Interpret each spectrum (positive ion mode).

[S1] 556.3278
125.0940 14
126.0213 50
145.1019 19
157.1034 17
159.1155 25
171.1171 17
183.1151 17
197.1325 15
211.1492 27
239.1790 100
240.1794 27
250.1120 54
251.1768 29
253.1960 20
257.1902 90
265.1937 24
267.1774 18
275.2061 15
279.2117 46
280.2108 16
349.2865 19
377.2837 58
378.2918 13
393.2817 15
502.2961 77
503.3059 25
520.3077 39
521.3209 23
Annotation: Best ion formula, uncertain: C29H50NO7S+. Elutes at 4.2 min.
Assigned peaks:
- m/z 126.0213 C2H8NO3S+
- m/z 145.1019 C11H13+
- m/z 157.1034 C9H17S+
- m/z 159.1155 C12H15+
- m/z 171.1171 C13H15+
- m/z 183.1151 C14H15+
- m/z 197.1325 C15H17+
- m/z 239.1790 C18H23+
- m/z 240.1794 C14H26NS+
- m/z 250.1120 C10H20NO4S+
- m/z 251.1768 C19H23+
- m/z 257.1902 C18H25O+
- m/z 265.1937 C20H25+
- m/z 349.2865 C26H37+
- m/z 502.2961 C29H44NO4S+
- m/z 520.3077 C29H46NO5S+

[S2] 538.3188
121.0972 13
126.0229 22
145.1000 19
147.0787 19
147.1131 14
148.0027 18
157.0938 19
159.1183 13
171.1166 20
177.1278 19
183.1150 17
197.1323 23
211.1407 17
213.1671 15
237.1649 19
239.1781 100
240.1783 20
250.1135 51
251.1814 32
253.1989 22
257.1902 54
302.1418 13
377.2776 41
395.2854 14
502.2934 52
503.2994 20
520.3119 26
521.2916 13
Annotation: Best ion formula, uncertain: C29H48NO6S+. A better scan would help confirm this. Elutes at 4.2 min.
Assigned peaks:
- m/z 126.0229 C2H8NO3S+
- m/z 145.1000 C11H13+
- m/z 147.0787 C10H11O+
- m/z 159.1183 C9H19S+
- m/z 171.1166 C13H15+
- m/z 177.1278 C12H17O+
- m/z 183.1150 C14H15+
- m/z 197.1323 C15H17+
- m/z 213.1671 C13H25S+
- m/z 239.1781 C18H23+
- m/z 240.1783 C14H26NS+
- m/z 251.1814 C16H27S+
- m/z 253.1989 C16H29S+
- m/z 302.1418 C14H24NO4S+
- m/z 502.2934 C29H44NO4S+
- m/z 520.3119 C29H46NO5S+
- m/z 521.2916 C29H45O6S+

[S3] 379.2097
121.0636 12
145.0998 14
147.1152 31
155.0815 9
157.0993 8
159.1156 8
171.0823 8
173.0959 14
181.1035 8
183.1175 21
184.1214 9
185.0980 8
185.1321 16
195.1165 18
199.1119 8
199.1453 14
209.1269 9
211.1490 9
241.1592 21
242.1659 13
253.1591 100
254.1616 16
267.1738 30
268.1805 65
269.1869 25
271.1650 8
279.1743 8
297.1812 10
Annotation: C21H31O6+; most likely C21H30O6 as [M+H]+. No structure assigned. Class: Steroids and steroid derivatives. Elutes at 4.2 min.
Candidates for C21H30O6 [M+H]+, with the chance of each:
- CC12CCC(=O)C=C1CCC1C2C(O)CC2(C)C1CCC2(O)C(=O)C(O)O 24%
- 18-hydroxycortisol, CC12CCC(=O)C=C1CCC1C2C(O)CC2(CO)C1CCC2(O)C(=O)CO 7%
- 6-beta-Hydroxycortisol, CC12CCC(=O)C=C1C(O)CC1C2C(O)CC2(C)C1CCC2(O)C(=O)CO 4%
- not listed 65%
Assigned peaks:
- m/z 121.0636 C8H9O+
- m/z 145.0998 C11H13+
- m/z 147.1152 C11H15+
- m/z 157.0993 C12H13+
- m/z 159.1156 C12H15+
- m/z 173.0959 C12H13O+
- m/z 183.1175 C14H15+
- m/z 185.1321 C14H17+
- m/z 195.1165 C15H15+
- m/z 199.1119 C14H15O+
- m/z 211.1490 C16H19+
- m/z 241.1592 C17H21O+
- m/z 253.1591 C18H21O+
- m/z 267.1738 C19H23O+
- m/z 269.1869 C19H25O+
- m/z 279.1743 C20H23O+

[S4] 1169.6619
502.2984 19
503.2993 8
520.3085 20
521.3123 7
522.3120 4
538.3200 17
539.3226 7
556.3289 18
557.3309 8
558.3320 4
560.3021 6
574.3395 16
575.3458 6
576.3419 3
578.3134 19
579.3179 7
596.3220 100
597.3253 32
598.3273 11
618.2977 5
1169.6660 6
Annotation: Best ion formula, uncertain: C58H102N2NaO16S2+. Another ion of the same compound would help confirm this. Some main peaks are unassigned, so the spectrum may be mixed. Elutes at 4.4 min.

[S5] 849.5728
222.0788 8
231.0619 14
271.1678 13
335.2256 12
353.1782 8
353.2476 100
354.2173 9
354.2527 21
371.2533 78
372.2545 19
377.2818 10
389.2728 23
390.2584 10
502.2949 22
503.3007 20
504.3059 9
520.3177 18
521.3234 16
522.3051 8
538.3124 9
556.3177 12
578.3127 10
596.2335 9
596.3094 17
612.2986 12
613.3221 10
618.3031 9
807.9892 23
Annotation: Best ion formula, uncertain: C48H81O12+. Some main peaks are unassigned, so the spectrum may be mixed. Elutes at 4.5 min.

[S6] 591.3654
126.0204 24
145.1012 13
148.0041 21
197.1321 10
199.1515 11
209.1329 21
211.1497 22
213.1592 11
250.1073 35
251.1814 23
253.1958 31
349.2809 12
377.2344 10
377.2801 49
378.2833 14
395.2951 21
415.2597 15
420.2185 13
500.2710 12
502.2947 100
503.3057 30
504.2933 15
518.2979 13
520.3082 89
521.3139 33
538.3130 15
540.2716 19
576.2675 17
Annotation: [M+NH4]+ of C29H51NO8S; a weak lead is CC(CCC(O)C(C)C(=O)NCCS(=O)(=O)O)C1CCC2C3C(O)CC4CC(O)CCC4(C)C3CC(O)C12C or something close to it. Class: Steroids and steroid derivatives. Elutes at 4.5 min.
Assigned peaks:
- m/z 126.0204 C2H8NO3S+
- m/z 145.1012 C11H13+
- m/z 197.1321 C15H17+
- m/z 199.1515 C12H23S+
- m/z 211.1497 C13H23S+
- m/z 213.1592 C11H21N2O2+
- m/z 250.1073 C13H16NO4+
- m/z 251.1814 C16H27S+
- m/z 377.2344 C19H37O5S+
- m/z 415.2597 C21H39N2O4S+
- m/z 502.2947 C29H44NO4S+
- m/z 504.2933 C25H46NO7S+
- m/z 520.3082 C29H46NO5S+

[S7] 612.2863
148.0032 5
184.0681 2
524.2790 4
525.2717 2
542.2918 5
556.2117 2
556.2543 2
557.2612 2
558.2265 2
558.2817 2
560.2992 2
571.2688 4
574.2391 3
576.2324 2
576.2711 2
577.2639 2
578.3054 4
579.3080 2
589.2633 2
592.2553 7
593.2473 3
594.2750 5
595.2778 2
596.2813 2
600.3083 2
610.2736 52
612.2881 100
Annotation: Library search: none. Ranked ion formulas (unconfirmed): C36H39FN3O5+ 0.50. Mass differences fit H2O to 594.2750. Elutes at 4.5 min.

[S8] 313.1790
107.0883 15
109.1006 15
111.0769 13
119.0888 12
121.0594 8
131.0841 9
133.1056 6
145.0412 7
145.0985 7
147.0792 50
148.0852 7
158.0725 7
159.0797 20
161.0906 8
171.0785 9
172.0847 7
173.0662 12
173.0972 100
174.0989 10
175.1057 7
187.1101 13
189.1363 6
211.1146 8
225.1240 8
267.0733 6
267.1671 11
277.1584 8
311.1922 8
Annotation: C20H25O3+; most likely C20H24O3 as [M+H]+. No structure assigned. Elutes at 4.5 min.
Candidates, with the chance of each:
- 6beta-Spiro[androsta-1,4-diene-6,2'-oxiran]-3,17-dione, CC12C=CC(=O)C=C1C1(CO1)CC1C2CCC2(C)C(=O)CCC12 as [M+H]+ 15%
- CC12C=CC(=O)C=C1CCC1C2C(O)CC2(C)C(C=O)=CCC12 as [M+H]+ 12%
- CC12C=CC(=O)C=C1CCC1C2C(O)CC2(C)C1CCC2(O)C=O as [M+H-H2O]+ 5%
- not listed 68%
Assigned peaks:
- m/z 109.1006 C8H13+
- m/z 131.0841 C10H11+
- m/z 147.0792 C10H11O+
- m/z 159.0797 C11H11O+
- m/z 171.0785 C12H11O+
- m/z 173.0972 C12H13O+
- m/z 187.1101 C13H15O+
- m/z 277.1584 C20H21O+

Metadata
Source given for the study: animalia
Mass spectrometer: maXis
Preparation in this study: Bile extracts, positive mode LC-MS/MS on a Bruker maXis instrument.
Material: bile
Method: positive mode LC-MS/MS, maXis
Data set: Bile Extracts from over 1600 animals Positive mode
Keywords: Bile Acids, Animals, Bile Salts
Repository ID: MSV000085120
